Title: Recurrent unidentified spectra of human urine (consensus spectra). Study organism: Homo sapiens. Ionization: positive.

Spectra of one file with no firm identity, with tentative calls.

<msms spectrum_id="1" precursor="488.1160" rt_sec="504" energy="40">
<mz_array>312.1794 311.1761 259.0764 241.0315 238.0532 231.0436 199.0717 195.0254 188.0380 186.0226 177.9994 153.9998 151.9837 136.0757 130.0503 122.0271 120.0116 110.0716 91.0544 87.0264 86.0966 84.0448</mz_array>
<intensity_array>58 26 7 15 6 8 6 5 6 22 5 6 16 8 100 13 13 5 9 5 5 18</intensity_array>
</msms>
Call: Low-mass fragments fit 136.0757 C8H10NO+, 130.0503 C5H8NO3+, 110.0716 C5H8N3+, 91.0544 C7H7+, 86.0966 C5H12N+, 84.0448 C4H6NO+. Commonly read as 84.0448 (glutamate or glutamine fragment), though other structures fit. No formula scored well. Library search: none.

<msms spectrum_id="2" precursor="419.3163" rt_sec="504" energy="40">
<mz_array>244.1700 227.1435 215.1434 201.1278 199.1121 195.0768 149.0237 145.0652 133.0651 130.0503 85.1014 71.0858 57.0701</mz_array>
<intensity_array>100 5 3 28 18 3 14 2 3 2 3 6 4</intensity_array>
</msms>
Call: Composition C26H43O4+; not identified further. Some main peaks are unassigned, so the spectrum may be mixed.

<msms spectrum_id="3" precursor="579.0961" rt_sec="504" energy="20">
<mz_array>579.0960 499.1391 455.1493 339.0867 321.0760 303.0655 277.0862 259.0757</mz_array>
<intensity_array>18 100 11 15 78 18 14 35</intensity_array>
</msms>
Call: Losses from the precursor: SO3 to 499.1391. Ranked ion formulas (unconfirmed): C29H23O11S+ (score 0.69, explains 97%). The first would be C29H22O11S as [M+H]+. Assuming C29H23O11S+: fragment formulas: 499.1391 C29H23O8+, 455.1493 C28H23O6+, 339.0867 C19H15O6+, 321.0760 C19H13O5+, 303.0655 C19H11O4+, 277.0862 C18H13O3+, 259.0757 C18H11O2+. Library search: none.
